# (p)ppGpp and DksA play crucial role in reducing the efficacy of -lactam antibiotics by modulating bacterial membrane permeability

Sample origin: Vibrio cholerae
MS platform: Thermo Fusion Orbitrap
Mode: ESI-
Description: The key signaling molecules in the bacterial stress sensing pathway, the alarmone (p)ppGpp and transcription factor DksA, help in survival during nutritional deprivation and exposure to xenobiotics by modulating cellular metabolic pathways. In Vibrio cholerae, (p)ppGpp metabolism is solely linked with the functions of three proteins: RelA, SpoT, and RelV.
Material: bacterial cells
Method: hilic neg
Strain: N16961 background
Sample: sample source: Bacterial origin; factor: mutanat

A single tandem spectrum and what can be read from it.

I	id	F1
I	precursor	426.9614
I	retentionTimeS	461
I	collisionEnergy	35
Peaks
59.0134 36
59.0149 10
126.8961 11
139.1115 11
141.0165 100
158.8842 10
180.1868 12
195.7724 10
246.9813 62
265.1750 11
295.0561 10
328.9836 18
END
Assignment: Losses from the precursor: H3PO4 to 328.9836. No formula scored well. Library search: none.
